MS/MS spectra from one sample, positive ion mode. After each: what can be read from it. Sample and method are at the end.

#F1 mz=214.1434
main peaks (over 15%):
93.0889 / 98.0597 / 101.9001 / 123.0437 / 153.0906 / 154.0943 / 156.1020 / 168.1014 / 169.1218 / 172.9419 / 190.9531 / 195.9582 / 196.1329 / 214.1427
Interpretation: Tentative composition C11H20NO3+. tR 1.7 min.

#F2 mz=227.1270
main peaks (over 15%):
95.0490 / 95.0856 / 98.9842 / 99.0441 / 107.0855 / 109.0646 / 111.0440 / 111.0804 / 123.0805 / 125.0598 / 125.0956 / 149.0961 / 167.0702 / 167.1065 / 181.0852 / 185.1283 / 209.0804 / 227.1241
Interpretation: Losses from the precursor: C2H6O to 181.0852, C2H4O2 to 167.1065, C5H8O4 to 95.0856. By mass alone: 149.0961 C10H13O+, 125.0598 C7H9O2+, 123.0805 C8H11O+, 111.0804 C7H11O+, 111.0440 C6H7O2+, 109.0646 C7H9O+, 107.0855 C8H11+, 99.0441 C5H7O2+, 95.0856 C7H11+, 95.0490 C6H7O+. tR 1.7 min.

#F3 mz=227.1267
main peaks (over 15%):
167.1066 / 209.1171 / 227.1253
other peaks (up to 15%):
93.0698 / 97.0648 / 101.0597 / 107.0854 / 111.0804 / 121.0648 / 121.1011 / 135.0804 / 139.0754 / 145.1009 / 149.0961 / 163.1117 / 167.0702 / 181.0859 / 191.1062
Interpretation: Losses from the precursor: H2O to 209.1171, 2 H2O to 191.1062, C2H4O2 to 167.1066, CH2O2 + H2O to 163.1117. By mass alone: 163.1117 C11H15O+, 149.0961 C10H13O+, 135.0804 C9H11O+, 121.1011 C9H13+, 121.0648 C8H9O+, 111.0804 C7H11O+, 107.0854 C8H11+, 101.0597 C5H9O2+, 97.0648 C6H9O+, 93.0698 C7H9+. tR 2.1 min.

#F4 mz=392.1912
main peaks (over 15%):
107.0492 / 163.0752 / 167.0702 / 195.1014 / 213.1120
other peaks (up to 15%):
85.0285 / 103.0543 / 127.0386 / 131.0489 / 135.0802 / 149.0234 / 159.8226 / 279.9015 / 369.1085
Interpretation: Tentatively Dihydrosyringin, COc1cc(CCCO)cc(OC)c1OC1OC(CO)C(O)C(O)C1O or a related isomer (C17H26O9, [M+NH4]+). Likely class: Organooxygen compounds. Estimated probability 0.60. tR 2.1 min.
Ranked candidates for C17H26O9 [M+NH4]+: Dihydrosyringin, COc1cc(CCCO)cc(OC)c1OC1OC(CO)C(O)C(O)C1O: 60% | something else: 40%
Annotated peaks: m/z 107.0492 C7H7O+ | m/z 135.0802 C9H11O+ | m/z 163.0752 C10H11O2+ | m/z 167.0702 C9H11O3+ | m/z 195.1014 C11H15O3+ | m/z 213.1120 C11H17O4+

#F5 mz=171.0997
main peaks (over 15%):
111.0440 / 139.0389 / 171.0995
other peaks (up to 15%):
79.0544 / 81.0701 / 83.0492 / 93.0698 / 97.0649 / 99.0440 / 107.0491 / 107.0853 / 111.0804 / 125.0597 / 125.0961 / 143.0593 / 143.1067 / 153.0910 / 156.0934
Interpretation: By mass alone: 143.1067 C8H15O2+, 125.0961 C8H13O+, 125.0597 C7H9O2+, 111.0804 C7H11O+, 111.0440 C6H7O2+, 107.0853 C8H11+, 99.0440 C5H7O2+, 97.0649 C6H9O+, 93.0698 C7H9+, 83.0492 C5H7O+, 79.0544 C6H7+. tR 1.8 min.

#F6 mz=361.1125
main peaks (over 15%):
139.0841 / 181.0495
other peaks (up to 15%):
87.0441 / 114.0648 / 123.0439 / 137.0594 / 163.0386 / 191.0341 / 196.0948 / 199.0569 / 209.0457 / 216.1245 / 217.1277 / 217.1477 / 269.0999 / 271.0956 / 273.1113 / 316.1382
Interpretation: Ion C15H21O10+, likely [M+H]+ of C15H20O10; structure open. Estimated probability 0.80. tR 2.0 min.
Ranked candidates for C15H20O10 [M+H]+: syringoylglucose, COc1cc(C(=O)C(=O)C(O)C(O)C(O)C(O)CO)cc(OC)c1O: 30% | COc1cc(C(=O)OCC2OC(O)C(O)C(O)C2O)cc(OC)c1O: 10% | COc1cc(C(=O)C2(O)OC(CO)C(O)C(O)C2O)cc(OC)c1O: 4% | Benzoic acid + 1O, 2MeO, O-Hex, COc1cc(C(=O)OC2OC(CO)C(O)C(O)C2O)cc(OC)c1O: 4% | COc1cc(C(=O)OC2C(O)OC(CO)C(O)C2O)cc(OC)c1O: 4% | something else: 48%
Annotated peaks: m/z 87.0441 C4H7O2+ | m/z 123.0439 C7H7O2+ | m/z 137.0594 C8H9O2+ | m/z 163.0386 C9H7O3+ | m/z 181.0495 C9H9O4+ | m/z 191.0341 C10H7O4+

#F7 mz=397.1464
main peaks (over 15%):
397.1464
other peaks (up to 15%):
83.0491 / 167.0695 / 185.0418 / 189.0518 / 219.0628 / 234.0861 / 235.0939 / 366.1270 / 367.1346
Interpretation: Tentatively Dihydrosyringin, COc1cc(CCCO)cc(OC)c1OC1OC(CO)C(O)C(O)C1O or a related isomer (C17H26O9, [M+Na]+). Estimated probability 0.54. tR 2.1 min.
Ranked candidates for C17H26O9 [M+Na]+: Dihydrosyringin, COc1cc(CCCO)cc(OC)c1OC1OC(CO)C(O)C(O)C1O: 54% | something else: 46%
Annotated peaks: m/z 185.0418 C6H10NaO5+ | m/z 219.0628 C10H12NaO4+ | m/z 234.0861 C11H15NaO4+• | m/z 235.0939 C11H16NaO4+ | m/z 397.1464 C17H26NaO9+ (precursor)

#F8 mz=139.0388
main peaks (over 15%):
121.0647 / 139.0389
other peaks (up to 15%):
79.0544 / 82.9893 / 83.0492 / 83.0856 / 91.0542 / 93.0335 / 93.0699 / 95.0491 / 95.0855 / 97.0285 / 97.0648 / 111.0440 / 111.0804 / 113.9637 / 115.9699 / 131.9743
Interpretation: The ion is C7H7O3+. tR 1.7 min.

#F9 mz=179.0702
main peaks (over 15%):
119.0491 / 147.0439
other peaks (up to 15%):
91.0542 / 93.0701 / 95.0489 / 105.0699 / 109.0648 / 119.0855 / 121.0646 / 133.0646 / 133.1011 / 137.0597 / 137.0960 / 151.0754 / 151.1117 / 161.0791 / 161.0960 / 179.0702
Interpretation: Tentatively Methyl 4-hydroxycinnamate, COC(=O)C=Cc1ccc(O)cc1 or a related isomer (C10H10O3, [M+H]+). Estimated probability 0.54. tR 1.9 min.
Ranked candidates for C10H10O3 [M+H]+: Methyl 4-hydroxycinnamate, COC(=O)C=Cc1ccc(O)cc1: 34% | Coniferyl aldehyde, COc1cc(C=CC=O)ccc1O: 7% | something else: 59%
Annotated peaks: m/z 91.0542 C7H7+ | m/z 105.0699 C8H9+ | m/z 119.0491 C8H7O+ | m/z 147.0439 C9H7O2+ | m/z 179.0702 C10H11O3+ (precursor)

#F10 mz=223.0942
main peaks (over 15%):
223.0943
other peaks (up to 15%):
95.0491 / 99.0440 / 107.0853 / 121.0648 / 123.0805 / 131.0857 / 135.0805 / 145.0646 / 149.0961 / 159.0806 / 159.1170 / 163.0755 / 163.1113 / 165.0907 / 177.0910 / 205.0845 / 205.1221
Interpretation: Tentative composition C10H16NaO4+. Estimated probability 0.68. tR 1.9 min.
Annotated peaks: m/z 95.0491 C6H7O+ | m/z 99.0440 C5H7O2+ | m/z 107.0853 C8H11+ | m/z 121.0648 C8H9O+ | m/z 123.0805 C8H11O+ | m/z 131.0857 C10H11+ | m/z 135.0805 C9H11O+ | m/z 145.0646 C10H9O+ | m/z 149.0961 C10H13O+ | m/z 163.0755 C10H11O2+ | m/z 165.0907 C10H13O2+ | m/z 223.0943 C10H16NaO4+ (precursor)

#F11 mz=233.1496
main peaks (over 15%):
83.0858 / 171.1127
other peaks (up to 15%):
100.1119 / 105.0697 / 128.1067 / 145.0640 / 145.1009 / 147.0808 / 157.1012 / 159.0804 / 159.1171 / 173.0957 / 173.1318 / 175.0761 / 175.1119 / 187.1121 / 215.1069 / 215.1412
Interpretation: [M+H]+ of C10H20N2O4; best candidate, uncertain: 2-hydroxyethyl N-(6-formamidohexyl)carbamate, O=CNCCCCCCNC(=O)OCCO. Likely class: Carboxylic acids and derivatives. Estimated probability 0.52. tR 2.1 min.
Ranked candidates for C10H20N2O4 [M+H]+: 2-hydroxyethyl N-(6-formamidohexyl)carbamate, O=CNCCCCCCNC(=O)OCCO: 52% | something else: 48%
Annotated peaks: m/z 83.0858 C6H11+ | m/z 100.1119 C6H14N+ | m/z 105.0697 C8H9+ | m/z 128.1067 C7H14NO+ | m/z 171.1127 C8H15N2O2+

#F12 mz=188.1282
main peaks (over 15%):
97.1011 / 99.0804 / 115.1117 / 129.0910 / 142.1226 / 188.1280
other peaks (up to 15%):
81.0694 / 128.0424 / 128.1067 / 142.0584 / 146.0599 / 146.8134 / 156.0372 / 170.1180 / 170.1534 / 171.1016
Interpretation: [M+H]+ of C9H17NO3; best candidate, uncertain: 2-amino-4-oxononanoic acid, CCCCCC(=O)CC(N)C(=O)O. Likely class: Carboxylic acids and derivatives. Estimated probability 0.52. tR 1.7 min.
Ranked candidates for C9H17NO3 [M+H]+: 2-amino-4-oxononanoic acid, CCCCCC(=O)CC(N)C(=O)O: 52% | something else: 48%
Annotated peaks: m/z 97.1011 C7H13+ | m/z 99.0804 C6H11O+ | m/z 115.1117 C7H15O+ | m/z 128.1067 C7H14NO+ | m/z 129.0910 C7H13O2+ | m/z 142.1226 C8H16NO+ | m/z 188.1280 C9H18NO3+ (precursor)

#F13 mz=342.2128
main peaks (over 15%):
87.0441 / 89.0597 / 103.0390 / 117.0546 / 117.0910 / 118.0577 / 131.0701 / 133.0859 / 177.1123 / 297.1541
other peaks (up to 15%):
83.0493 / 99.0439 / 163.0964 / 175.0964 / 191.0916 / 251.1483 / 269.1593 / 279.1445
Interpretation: Tentatively CCOC(=O)COCCOCCOCCOCCOCCO or a related isomer (C14H28O8, [M+NH4]+). Estimated probability 0.51. tR 1.8 min.
Ranked candidates for C14H28O8 [M+NH4]+: CCOC(=O)COCCOCCOCCOCCOCCO: 42% | something else: 58%
Annotated peaks: m/z 83.0493 C5H7O+ | m/z 87.0441 C4H7O2+ | m/z 89.0597 C4H9O2+ | m/z 99.0439 C5H7O2+ | m/z 103.0390 C4H7O3+ | m/z 117.0546 C5H9O3+ | m/z 117.0910 C6H13O2+ | m/z 131.0701 C6H11O3+ | m/z 133.0859 C6H13O3+ | m/z 163.0964 C7H15O4+ | m/z 175.0964 C8H15O4+ | m/z 177.1123 C8H17O4+ | m/z 251.1483 C11H23O6+ | m/z 269.1593 C11H25O7+ | m/z 279.1445 C12H23O7+ | m/z 297.1541 C12H25O8+

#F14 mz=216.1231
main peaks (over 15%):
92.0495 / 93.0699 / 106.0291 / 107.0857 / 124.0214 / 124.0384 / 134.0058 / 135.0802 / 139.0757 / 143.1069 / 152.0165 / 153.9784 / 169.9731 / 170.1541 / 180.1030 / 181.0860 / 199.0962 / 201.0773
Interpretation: Losses from the precursor: NH3 to 199.0962, H2O + NH3 to 181.0860, 2 H2O to 180.1030. By mass alone: 143.1069 C8H15O2+, 139.0757 C8H11O2+, 107.0857 C8H11+, 93.0699 C7H9+. tR 1.9 min.

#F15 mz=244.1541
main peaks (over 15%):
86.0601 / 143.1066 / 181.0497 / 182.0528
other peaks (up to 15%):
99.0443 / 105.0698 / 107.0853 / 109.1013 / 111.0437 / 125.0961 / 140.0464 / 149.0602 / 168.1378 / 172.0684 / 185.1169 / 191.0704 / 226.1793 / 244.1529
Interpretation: Tentative composition C12H22NO4+. Another ion of the same compound would help confirm this. Some main peaks are unassigned, so the spectrum may be mixed. tR 2.1 min.

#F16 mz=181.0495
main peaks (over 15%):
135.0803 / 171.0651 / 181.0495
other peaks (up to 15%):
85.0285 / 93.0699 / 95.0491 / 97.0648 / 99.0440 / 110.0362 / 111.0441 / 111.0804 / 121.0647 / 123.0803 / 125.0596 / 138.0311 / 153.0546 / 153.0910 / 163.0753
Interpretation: The ion is C9H9O4+. tR 2.0 min.

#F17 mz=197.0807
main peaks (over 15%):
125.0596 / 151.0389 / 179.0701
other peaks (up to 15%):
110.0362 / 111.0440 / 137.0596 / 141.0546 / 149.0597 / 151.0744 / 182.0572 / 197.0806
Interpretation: [M+H]+ of C10H12O4; best candidate, uncertain: beta-Hydroxypropiovanillone, COc1cc(C(=O)CCO)ccc1O. Likely class: Organooxygen compounds. Estimated probability 0.59. tR 2.0 min.
Ranked candidates for C10H12O4 [M+H]+: beta-Hydroxypropiovanillone, COc1cc(C(=O)CCO)ccc1O: 59% | 3-hydroxy-1-(3-hydroxy-4-methoxyphenyl)propan-1-one, COc1ccc(C(=O)CCO)cc1O: 3% | something else: 38%
Annotated peaks: m/z 125.0596 C7H9O2+ | m/z 151.0389 C8H7O3+ | m/z 151.0744 C9H11O2+ | m/z 179.0701 C10H11O3+ | m/z 197.0806 C10H13O4+ (precursor)

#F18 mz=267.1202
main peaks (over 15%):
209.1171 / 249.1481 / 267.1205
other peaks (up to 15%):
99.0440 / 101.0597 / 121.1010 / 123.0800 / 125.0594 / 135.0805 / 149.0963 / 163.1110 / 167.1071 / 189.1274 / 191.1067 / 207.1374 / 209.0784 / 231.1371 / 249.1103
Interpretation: Ion C12H20NaO5+, likely [M+Na]+ of C12H20O5; structure open. Estimated probability 0.86. tR 1.9 min.
Annotated peaks: m/z 99.0440 C5H7O2+ | m/z 101.0597 C5H9O2+ | m/z 121.1010 C9H13+ | m/z 123.0800 C8H11O+ | m/z 125.0594 C7H9O2+ | m/z 135.0805 C9H11O+ | m/z 149.0963 C10H13O+ | m/z 163.1110 C11H15O+ | m/z 167.1071 C10H15O2+ | m/z 191.1067 C12H15O2+ | m/z 209.0784 C9H14NaO4+ | m/z 209.1171 C12H17O3+ | m/z 249.1103 C12H18NaO4+ | m/z 267.1205 C12H20NaO5+ (precursor)

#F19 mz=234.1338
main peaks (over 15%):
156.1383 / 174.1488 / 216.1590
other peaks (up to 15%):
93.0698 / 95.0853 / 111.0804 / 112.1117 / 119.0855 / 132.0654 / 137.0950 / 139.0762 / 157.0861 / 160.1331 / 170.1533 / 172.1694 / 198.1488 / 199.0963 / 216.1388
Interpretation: Tentative composition C10H20NO5+. Another ion of the same compound would help confirm this. Estimated probability 0.86. tR 1.9 min.
Annotated peaks: m/z 95.0853 C7H11+ | m/z 112.1117 C7H14N+ | m/z 132.0654 C5H10NO3+ | m/z 156.1383 C9H18NO+ | m/z 157.0861 C8H13O3+

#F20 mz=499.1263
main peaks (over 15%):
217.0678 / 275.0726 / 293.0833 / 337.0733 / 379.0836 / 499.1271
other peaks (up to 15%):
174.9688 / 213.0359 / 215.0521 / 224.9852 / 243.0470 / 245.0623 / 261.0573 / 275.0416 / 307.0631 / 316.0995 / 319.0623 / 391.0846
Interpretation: Losses from the precursor: C6H10O5 to 337.0733. tR 1.6 min.

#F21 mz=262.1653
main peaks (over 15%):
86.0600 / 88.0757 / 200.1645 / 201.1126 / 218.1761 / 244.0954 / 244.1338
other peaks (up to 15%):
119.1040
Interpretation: The ion is C12H24NO5+. This scan alone may not settle the call. Estimated probability 0.95. tR 1.9 min.
Annotated peaks: m/z 86.0600 C4H8NO+ | m/z 88.0757 C4H10NO+ | m/z 200.1645 C11H22NO2+ | m/z 201.1126 C10H17O4+

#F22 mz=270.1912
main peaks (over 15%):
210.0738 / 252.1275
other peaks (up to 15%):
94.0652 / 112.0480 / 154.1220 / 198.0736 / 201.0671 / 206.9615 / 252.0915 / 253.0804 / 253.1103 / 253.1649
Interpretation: Tentative composition C11H28NO6+. Another ion of the same compound would help confirm this. tR 1.9 min.

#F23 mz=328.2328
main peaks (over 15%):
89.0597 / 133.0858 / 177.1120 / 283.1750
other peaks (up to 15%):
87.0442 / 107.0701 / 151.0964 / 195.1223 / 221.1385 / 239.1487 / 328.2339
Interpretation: [M+NH4]+ of C14H30O7; best candidate, uncertain: CCOCCOCCOCCOCCOCCOCCO. Likely class: Organooxygen compounds. Estimated probability 0.63. tR 1.7 min.
Ranked candidates for C14H30O7 [M+NH4]+: CCOCCOCCOCCOCCOCCOCCO: 63% | something else: 37%
Annotated peaks: m/z 89.0597 C4H9O2+ | m/z 133.0858 C6H13O3+ | m/z 177.1120 C8H17O4+ | m/z 239.1487 C10H23O6+ | m/z 283.1750 C12H27O7+ | m/z 328.2339 C14H34NO7+ (precursor)

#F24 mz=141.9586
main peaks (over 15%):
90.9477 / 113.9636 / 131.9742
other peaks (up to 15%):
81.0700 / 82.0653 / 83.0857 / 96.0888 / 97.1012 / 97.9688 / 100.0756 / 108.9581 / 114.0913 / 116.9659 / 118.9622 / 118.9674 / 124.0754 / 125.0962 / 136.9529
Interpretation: Reads as inorganic or metal-containing ion. Estimated probability 0.80. tR 1.7 min.

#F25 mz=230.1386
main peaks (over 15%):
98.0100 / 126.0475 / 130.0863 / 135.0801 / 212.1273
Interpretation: Ion C11H20NO4+, likely [M+H]+ of C11H19NO4; structure open. Estimated probability 0.83. tR 1.8 min.
Ranked candidates for C11H19NO4 [M+H]+: CC(C)C1COC(=O)N1C(=O)C(C)C(C)O: 8% | 1-O-tert-butyl 2-O-methyl pyrrolidine-1,2-dicarboxylate, COC(=O)C1CCCN1C(=O)OC(C)(C)C: 5% | something else: 87%
Annotated peaks: m/z 130.0863 C6H12NO2+ | m/z 135.0801 C9H11O+ | m/z 212.1273 C11H18NO3+

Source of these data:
Source given for the study: Homo sapiens
Instrument: Q Exactive
Preparation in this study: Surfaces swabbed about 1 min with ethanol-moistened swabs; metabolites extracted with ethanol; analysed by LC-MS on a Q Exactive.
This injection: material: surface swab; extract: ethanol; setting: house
Dataset: Homechem LCMS data
